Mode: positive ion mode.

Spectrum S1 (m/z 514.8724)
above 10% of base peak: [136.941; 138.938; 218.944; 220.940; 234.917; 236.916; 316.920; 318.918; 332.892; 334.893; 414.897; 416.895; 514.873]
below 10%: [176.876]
Reads as inorganic or metal-containing ion. Eluted at 26 s.

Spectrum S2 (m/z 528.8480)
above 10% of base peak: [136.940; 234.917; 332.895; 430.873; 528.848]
Reads as inorganic or metal-containing ion. Eluted at 27 s.

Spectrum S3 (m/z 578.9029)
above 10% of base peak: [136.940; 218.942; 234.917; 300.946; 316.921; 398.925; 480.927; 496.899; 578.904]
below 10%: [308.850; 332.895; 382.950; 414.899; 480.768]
Reads as inorganic or metal-containing ion. Eluted at 27 s.

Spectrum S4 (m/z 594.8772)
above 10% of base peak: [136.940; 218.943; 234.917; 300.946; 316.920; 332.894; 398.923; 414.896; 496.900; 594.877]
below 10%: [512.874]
Reads as inorganic or metal-containing ion. Eluted at 27 s.

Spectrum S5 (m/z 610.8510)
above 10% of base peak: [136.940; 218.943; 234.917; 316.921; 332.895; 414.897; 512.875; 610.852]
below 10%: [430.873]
Reads as inorganic or metal-containing ion. Eluted at 27 s.

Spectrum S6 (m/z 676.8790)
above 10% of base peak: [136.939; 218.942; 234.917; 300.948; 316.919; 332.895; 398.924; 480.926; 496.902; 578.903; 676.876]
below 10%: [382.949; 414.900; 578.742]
Reads as inorganic or metal-containing ion. Eluted at 27 s.

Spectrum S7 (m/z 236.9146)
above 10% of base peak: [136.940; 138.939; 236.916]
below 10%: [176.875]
Reads as inorganic or metal-containing ion. This scan alone may not settle the call. Eluted at 28 s.

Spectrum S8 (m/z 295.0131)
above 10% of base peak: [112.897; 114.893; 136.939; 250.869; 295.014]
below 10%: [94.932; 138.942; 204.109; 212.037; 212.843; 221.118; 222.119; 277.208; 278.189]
Reads as inorganic or metal-containing ion. Eluted at 28 s.

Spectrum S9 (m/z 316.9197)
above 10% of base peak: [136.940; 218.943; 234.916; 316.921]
Likely salt cluster ion: C4H9O8PNaK2+. Eluted at 28 s.

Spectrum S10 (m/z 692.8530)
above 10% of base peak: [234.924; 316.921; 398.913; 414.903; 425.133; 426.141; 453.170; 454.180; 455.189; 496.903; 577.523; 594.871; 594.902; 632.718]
Reads as inorganic or metal-containing ion. Eluted at 30 s.

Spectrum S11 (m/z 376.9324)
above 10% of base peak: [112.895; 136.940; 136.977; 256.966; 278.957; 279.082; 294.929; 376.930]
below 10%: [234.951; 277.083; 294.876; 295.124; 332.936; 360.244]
Reads as inorganic or metal-containing ion. Eluted at 31 s.

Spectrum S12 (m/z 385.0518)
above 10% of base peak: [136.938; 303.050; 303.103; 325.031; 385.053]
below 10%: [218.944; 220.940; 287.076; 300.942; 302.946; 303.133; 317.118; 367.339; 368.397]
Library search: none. No formula scored well. Mass differences fit C2H4O2 to 325.031, H3PO4 to 287.076. Eluted at 31 s.

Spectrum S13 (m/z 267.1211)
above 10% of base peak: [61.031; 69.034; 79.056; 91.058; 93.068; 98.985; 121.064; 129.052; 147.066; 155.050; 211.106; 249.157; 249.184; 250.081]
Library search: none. No formula scored well. Mass differences fit C6H10O4 to 121.064. By mass alone: 69.034 C4H5O+. Eluted at 33 s.

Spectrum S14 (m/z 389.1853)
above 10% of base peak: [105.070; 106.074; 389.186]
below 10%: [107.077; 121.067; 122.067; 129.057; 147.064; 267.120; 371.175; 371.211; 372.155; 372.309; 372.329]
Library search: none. Candidate ion formulas, none certain: C24H25N2O3+ (48% of fragment height); C16H29N4O5S+ (64% of fragment height). Top candidate: [M+H]+ of C24H24N2O3. If C24H25N2O3+: peaks explained: 371.175 C24H23N2O2+, 105.070 C8H9+. Eluted at 33 s.

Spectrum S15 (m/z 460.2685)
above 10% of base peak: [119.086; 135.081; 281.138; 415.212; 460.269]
Tentative composition C26H38NO6+. Eluted at 36 s.
Peak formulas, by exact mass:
- m/z 460.269 precursor
- m/z 415.212 C24H31O6+
- m/z 281.138 C15H21O5+
- m/z 135.081 C9H11O+
- m/z 119.086 C9H11+

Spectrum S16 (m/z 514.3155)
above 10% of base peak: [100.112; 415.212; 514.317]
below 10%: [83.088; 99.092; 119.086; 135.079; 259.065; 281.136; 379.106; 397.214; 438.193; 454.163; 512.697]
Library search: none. No formula scored well. By mass alone: 119.086 C9H11+, 100.112 C6H14N+. Eluted at 36 s.

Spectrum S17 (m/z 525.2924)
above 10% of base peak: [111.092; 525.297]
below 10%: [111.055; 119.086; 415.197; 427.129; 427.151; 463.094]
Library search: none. No formula scored well. By mass alone: 111.092 C6H11N2+, 111.055 C5H7N2O+. Eluted at 37 s.

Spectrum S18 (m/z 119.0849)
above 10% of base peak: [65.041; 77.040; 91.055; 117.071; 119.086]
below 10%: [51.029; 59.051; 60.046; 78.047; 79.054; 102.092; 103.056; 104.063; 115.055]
Tentative composition C9H11+. Possibly formed in the source. Eluted at 38 s.

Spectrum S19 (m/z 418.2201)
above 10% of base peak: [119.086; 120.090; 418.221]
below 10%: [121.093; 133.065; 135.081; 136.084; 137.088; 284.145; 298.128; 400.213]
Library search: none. No formula scored well. By mass alone: 135.081 C9H11O+, 119.086 C9H11+. Eluted at 39 s.

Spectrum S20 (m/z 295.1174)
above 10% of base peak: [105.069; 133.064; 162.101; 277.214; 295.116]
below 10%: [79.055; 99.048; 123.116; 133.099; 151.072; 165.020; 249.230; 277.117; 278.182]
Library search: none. No formula scored well. Mass differences fit C6H10O5 to 133.064. By mass alone: 105.069 C8H9+. Eluted at 48 s.

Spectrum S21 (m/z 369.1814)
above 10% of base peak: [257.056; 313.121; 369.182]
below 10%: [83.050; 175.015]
Tentative composition C21H25N2O4+. This scan alone may not settle the call. Eluted at 48 s.

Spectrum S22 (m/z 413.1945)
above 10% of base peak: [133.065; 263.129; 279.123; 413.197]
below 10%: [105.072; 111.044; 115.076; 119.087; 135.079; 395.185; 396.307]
Ion C24H29O6+, likely [M+H]+ of C24H28O6; structure open. Eluted at 49 s.
Peak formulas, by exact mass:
- m/z 413.197 precursor
- m/z 395.185 C24H27O5+
- m/z 279.123 C15H19O5+
- m/z 263.129 C15H19O4+
- m/z 133.065 C9H9O+
- m/z 115.076 C6H11O2+
- m/z 111.044 C6H7O2+

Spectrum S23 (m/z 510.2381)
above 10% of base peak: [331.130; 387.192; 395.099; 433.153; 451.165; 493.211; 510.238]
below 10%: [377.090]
Ion C22H42NO8P2+, likely [M+NH4]+ of C22H38O8P2; structure open. This scan alone may not settle the call. Eluted at 51 s.
Peak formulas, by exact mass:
- m/z 510.238 precursor
- m/z 493.211 C22H39O8P2+
- m/z 451.165 C19H33O8P2+
- m/z 433.153 C19H31O7P2+

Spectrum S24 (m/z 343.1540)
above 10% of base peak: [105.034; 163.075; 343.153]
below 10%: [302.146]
[M+H]+ of C20H22O5; best candidate, uncertain: Di(propylene glycol) dibenzoate, CC(COCC(C)OC(=O)c1ccccc1)OC(=O)c1ccccc1. Eluted at 55 s.
Peak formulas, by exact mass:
- m/z 343.153 precursor
- m/z 163.075 C10H11O2+
- m/z 105.034 C7H5O+
Possible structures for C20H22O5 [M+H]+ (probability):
- Di(propylene glycol) dibenzoate, CC(COCC(C)OC(=O)c1ccccc1)OC(=O)c1ccccc1, p=0.69
- 2-(2-benzoyloxypropoxy)propyl benzoate, CC(COC(=O)c1ccccc1)OCC(C)OC(=O)c1ccccc1, p=0.09
- 3-(3-benzoyloxypropoxy)propyl benzoate, O=C(OCCCOCCCOC(=O)c1ccccc1)c1ccccc1, p=0.08
- 2-(1-benzoyloxypropan-2-yloxy)propyl benzoate, CC(COC(=O)c1ccccc1)OC(C)COC(=O)c1ccccc1, p=0.08
- other, p=0.06

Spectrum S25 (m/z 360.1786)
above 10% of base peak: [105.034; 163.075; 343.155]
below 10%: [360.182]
[M+NH4]+ of C20H22O5; a weak lead is Di(propylene glycol) dibenzoate, CC(COCC(C)OC(=O)c1ccccc1)OC(=O)c1ccccc1 or something close to it. Eluted at 56 s.
Peak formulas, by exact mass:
- m/z 360.182 precursor
- m/z 343.155 C20H23O5+
- m/z 163.075 C10H11O2+
- m/z 105.034 C7H5O+
Possible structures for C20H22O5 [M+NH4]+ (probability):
- Di(propylene glycol) dibenzoate, CC(COCC(C)OC(=O)c1ccccc1)OC(=O)c1ccccc1, p=0.40
- 3-(3-benzoyloxypropoxy)propyl benzoate, O=C(OCCCOCCCOC(=O)c1ccccc1)c1ccccc1, p=0.08
- 2-(2-benzoyloxypropoxy)propyl benzoate, CC(COC(=O)c1ccccc1)OCC(C)OC(=O)c1ccccc1, p=0.04
- 2-(1-benzoyloxypropan-2-yloxy)propyl benzoate, CC(COC(=O)c1ccccc1)OC(C)COC(=O)c1ccccc1, p=0.03
- other, p=0.45

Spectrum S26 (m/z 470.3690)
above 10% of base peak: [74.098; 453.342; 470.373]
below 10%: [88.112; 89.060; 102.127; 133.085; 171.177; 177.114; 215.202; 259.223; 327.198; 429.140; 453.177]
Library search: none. No formula scored well. Mass differences fit NH3 to 453.342. By mass alone: 102.127 C6H16N+, 89.060 C4H9O2+, 88.112 C5H14N+. Eluted at 56 s.

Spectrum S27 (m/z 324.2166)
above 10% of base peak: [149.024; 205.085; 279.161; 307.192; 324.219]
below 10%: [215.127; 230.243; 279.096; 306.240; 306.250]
Tentative composition C18H30NO4+. This scan alone may not settle the call. Eluted at 58 s.

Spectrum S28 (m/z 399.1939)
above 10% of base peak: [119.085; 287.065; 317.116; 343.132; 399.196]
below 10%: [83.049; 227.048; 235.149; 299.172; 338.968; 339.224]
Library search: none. Candidate ion formulas, none certain: C19H31N2O5S+ (60% of fragment height). Mass differences fit C4H8 to 343.132. By mass alone: 119.085 C9H11+. Eluted at 59 s.

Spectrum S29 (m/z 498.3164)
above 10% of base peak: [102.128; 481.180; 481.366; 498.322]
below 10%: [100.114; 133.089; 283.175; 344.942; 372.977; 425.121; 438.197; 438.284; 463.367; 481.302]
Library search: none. No formula scored well. By mass alone: 102.128 C6H16N+. Eluted at 59 s.

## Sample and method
Organism: Mus musculus
Study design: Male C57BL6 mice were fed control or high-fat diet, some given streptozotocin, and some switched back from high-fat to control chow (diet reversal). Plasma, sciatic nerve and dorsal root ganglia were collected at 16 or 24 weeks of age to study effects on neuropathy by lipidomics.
Material: sciatic nerve
Treatment: high-fat diet
Strain: C57BL/6
Time: 24 weeks of age
Data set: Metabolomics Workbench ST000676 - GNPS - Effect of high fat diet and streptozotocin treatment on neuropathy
